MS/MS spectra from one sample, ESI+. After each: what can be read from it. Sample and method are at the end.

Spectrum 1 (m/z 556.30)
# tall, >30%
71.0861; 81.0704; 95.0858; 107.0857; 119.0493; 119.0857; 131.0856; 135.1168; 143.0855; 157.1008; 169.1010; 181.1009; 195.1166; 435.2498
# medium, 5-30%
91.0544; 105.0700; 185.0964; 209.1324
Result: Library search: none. No formula scored well. Small ions: 169.1010 C13H13+, 135.1168 C10H15+, 119.0857 C9H11+, 95.0858 C7H11+, 81.0704 C6H9+. tR 392 s.

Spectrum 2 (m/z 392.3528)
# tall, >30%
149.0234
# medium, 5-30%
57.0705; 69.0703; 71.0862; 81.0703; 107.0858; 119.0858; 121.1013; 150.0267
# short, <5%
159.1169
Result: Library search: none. No formula scored well. Small ions: 119.0858 C9H11+, 107.0858 C8H11+, 81.0703 C6H9+, 71.0862 C5H11+, 69.0703 C5H9+. tR 432 s.

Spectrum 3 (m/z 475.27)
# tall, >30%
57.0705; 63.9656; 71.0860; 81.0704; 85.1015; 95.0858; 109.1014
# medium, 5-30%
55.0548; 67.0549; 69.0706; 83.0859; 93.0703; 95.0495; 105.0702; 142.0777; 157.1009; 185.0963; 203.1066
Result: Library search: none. No formula scored well. Small ions: 109.1014 C8H13+, 95.0858 C7H11+, 85.1015 C6H13+, 81.0704 C6H9+, 71.0860 C5H11+. tR 400 s.

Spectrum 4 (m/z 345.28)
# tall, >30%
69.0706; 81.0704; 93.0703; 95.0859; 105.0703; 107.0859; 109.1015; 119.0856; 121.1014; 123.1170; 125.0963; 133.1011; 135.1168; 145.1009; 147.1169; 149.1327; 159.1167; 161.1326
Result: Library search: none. No formula scored well. Small ions: 109.1015 C8H13+, 107.0859 C8H11+, 95.0859 C7H11+, 93.0703 C7H9+, 81.0704 C6H9+. tR 414 s.

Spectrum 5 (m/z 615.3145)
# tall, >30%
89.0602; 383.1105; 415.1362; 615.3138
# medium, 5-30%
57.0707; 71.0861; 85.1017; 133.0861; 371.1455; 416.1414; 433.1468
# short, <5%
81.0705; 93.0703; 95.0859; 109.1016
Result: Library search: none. No formula scored well. Small ions: 89.0602 C4H9O2+, 85.1017 C6H13+, 71.0861 C5H11+. Commonly read as 89.0602 (polyethylene glycol unit), though other structures fit. tR 406 s.

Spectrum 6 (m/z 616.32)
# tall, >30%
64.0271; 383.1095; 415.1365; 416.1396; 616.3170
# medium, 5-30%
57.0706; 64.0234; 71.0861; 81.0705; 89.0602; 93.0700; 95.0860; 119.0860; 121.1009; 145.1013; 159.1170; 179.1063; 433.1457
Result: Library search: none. No formula scored well. Small ions: 119.0860 C9H11+, 95.0860 C7H11+, 93.0700 C7H9+, 89.0602 C4H9O2+, 71.0861 C5H11+. Commonly read as 89.0602 (polyethylene glycol unit), though other structures fit. tR 407 s.

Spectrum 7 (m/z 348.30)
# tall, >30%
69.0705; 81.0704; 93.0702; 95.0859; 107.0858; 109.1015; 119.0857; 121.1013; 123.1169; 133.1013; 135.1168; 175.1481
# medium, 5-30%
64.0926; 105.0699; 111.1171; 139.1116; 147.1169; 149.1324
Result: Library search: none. No formula scored well. Small ions: 107.0858 C8H11+, 95.0859 C7H11+, 93.0702 C7H9+, 81.0704 C6H9+, 69.0705 C5H9+. tR 433 s.

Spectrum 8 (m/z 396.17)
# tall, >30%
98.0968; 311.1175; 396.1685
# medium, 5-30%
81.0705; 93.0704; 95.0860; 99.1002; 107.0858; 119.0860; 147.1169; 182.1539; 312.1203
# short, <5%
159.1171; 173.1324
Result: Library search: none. No formula scored well. Small ions: 119.0860 C9H11+, 107.0858 C8H11+, 98.0968 C6H12N+, 95.0860 C7H11+, 81.0705 C6H9+. tR 396 s.

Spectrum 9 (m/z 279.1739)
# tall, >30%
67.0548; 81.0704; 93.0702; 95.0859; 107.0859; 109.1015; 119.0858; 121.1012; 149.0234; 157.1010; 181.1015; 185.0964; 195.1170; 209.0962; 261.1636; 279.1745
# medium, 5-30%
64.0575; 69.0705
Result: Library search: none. No formula scored well. Small ions: 109.1015 C8H13+, 95.0859 C7H11+, 93.0702 C7H9+, 81.0704 C6H9+, 67.0548 C5H7+. tR 392 s.

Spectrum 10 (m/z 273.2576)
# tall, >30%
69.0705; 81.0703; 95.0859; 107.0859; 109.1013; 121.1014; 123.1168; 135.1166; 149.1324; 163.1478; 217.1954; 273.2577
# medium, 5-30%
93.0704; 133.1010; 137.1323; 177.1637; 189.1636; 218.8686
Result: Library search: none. No formula scored well. Small ions: 149.1324 C11H17+, 109.1013 C8H13+, 95.0859 C7H11+, 81.0703 C6H9+, 69.0705 C5H9+. tR 355 s.

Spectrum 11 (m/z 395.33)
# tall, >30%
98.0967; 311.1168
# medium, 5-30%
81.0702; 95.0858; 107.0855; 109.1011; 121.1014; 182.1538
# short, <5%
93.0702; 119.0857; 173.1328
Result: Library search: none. No formula scored well. Small ions: 109.1011 C8H13+, 107.0855 C8H11+, 98.0967 C6H12N+, 95.0858 C7H11+, 81.0702 C6H9+. tR 383 s.

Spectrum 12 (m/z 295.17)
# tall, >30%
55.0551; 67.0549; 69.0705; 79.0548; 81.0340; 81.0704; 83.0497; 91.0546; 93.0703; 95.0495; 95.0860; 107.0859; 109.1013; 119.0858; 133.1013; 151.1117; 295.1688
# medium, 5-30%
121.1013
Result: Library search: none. No formula scored well. Small ions: 151.1117 C10H15O+, 107.0859 C8H11+, 93.0703 C7H9+, 81.0704 C6H9+, 69.0705 C5H9+. tR 358 s.

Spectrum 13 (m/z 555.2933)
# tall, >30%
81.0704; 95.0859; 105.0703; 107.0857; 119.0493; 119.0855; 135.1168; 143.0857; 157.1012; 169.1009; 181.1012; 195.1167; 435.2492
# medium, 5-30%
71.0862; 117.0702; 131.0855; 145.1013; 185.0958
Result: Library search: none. No formula scored well. Small ions: 157.1012 C12H13+, 143.0857 C11H11+, 107.0857 C8H11+, 95.0859 C7H11+, 81.0704 C6H9+. tR 391 s.

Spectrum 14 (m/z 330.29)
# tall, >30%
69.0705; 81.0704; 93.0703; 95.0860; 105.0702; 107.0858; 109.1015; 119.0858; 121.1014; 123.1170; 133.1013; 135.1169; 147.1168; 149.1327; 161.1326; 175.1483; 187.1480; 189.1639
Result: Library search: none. No formula scored well. Small ions: 147.1168 C11H15+, 109.1015 C8H13+, 107.0858 C8H11+, 95.0860 C7H11+, 81.0704 C6H9+. tR 410 s.

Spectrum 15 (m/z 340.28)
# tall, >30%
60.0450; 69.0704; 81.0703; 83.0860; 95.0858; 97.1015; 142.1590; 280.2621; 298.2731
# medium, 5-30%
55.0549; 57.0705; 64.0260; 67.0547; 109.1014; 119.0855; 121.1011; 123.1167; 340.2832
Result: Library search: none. No formula scored well. Small ions: 97.1015 C7H13+, 95.0858 C7H11+, 83.0860 C6H11+, 81.0703 C6H9+, 69.0704 C5H9+. tR 401 s.

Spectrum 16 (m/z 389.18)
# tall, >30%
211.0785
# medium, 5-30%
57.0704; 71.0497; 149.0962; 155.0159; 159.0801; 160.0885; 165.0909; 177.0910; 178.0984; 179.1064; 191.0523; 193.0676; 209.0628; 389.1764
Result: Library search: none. No formula scored well. Small ions: 149.0962 C10H13O+, 71.0497 C4H7O+, 57.0704 C4H9+. tR 382 s.

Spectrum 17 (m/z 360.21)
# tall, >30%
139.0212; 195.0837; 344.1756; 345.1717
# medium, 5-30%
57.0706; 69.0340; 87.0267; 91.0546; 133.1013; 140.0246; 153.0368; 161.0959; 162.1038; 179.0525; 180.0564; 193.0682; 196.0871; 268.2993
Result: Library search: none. No formula scored well. Small ions: 161.0959 C11H13O+, 91.0546 C7H7+, 69.0340 C4H5O+. tR 385 s.

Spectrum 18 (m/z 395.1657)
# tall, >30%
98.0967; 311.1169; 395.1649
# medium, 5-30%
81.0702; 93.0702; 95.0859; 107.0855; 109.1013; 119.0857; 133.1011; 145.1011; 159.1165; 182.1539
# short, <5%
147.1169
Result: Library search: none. No formula scored well. Small ions: 119.0857 C9H11+, 98.0967 C6H12N+, 95.0859 C7H11+, 93.0702 C7H9+, 81.0702 C6H9+. tR 395 s.

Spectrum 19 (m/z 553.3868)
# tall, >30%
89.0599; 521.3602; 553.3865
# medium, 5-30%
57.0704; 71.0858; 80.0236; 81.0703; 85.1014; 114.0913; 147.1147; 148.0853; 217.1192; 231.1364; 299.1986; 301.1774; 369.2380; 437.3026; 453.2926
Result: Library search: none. No formula scored well. Small ions: 89.0599 C4H9O2+, 85.1014 C6H13+, 81.0703 C6H9+, 71.0858 C5H11+, 57.0704 C4H9+. Commonly read as 89.0599 (polyethylene glycol unit), though other structures fit. tR 402 s.

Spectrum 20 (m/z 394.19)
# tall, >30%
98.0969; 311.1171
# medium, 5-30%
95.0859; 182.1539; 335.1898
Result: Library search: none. No formula scored well. Small ions: 98.0969 C6H12N+, 95.0859 C7H11+. tR 344 s.

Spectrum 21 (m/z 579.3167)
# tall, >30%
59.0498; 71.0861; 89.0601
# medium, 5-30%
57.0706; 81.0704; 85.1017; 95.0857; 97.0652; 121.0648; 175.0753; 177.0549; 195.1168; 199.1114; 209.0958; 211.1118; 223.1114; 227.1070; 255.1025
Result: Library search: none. No formula scored well. Small ions: 95.0857 C7H11+, 89.0601 C4H9O2+, 85.1017 C6H13+, 81.0704 C6H9+, 71.0861 C5H11+. Commonly read as 89.0601 (polyethylene glycol unit), though other structures fit. tR 406 s.

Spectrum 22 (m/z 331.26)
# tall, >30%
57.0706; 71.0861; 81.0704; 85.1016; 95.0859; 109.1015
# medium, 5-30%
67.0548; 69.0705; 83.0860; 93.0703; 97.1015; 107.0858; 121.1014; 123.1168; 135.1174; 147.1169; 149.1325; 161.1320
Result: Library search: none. No formula scored well. Small ions: 109.1015 C8H13+, 95.0859 C7H11+, 85.1016 C6H13+, 81.0704 C6H9+, 71.0861 C5H11+. tR 358 s.

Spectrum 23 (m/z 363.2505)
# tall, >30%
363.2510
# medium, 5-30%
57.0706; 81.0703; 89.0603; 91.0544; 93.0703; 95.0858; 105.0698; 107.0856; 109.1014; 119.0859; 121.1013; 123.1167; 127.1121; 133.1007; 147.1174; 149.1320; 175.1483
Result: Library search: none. No formula scored well. Small ions: 107.0856 C8H11+, 95.0858 C7H11+, 91.0544 C7H7+, 89.0603 C4H9O2+, 81.0703 C6H9+. Commonly read as 91.0544 (benzyl or tropylium), 89.0603 (polyethylene glycol unit), though other structures fit. tR 376 s.

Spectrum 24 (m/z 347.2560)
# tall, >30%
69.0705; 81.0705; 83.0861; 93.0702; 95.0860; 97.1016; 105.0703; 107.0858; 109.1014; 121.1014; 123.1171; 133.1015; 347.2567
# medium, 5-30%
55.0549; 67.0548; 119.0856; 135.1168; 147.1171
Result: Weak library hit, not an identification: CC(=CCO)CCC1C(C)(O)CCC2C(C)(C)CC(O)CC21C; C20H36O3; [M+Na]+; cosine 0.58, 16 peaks. No formula scored well. Small ions: 109.1014 C8H13+, 107.0858 C8H11+, 95.0860 C7H11+, 93.0702 C7H9+, 81.0705 C6H9+. tR 416 s.

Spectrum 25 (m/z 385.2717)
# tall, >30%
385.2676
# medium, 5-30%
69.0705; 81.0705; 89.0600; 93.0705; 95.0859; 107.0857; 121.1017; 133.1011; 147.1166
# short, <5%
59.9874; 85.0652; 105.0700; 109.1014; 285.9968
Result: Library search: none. No formula scored well. Small ions: 147.1166 C11H15+, 107.0857 C8H11+, 95.0859 C7H11+, 93.0705 C7H9+, 89.0600 C4H9O2+. Commonly read as 89.0600 (polyethylene glycol unit), though other structures fit. tR 389 s.

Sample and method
Organism: Euphorbiaceae
Acquired on: Q-Exactive Plus
Preparation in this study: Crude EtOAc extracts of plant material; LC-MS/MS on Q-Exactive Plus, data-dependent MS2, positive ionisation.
Sample: setting: New Caledonia; extract: ethyl acetate; method: Q-Exactive Plus, ddMS2, positive mode; material: plant crude extract
Title: New Caledonian Euphorbiaceae part2
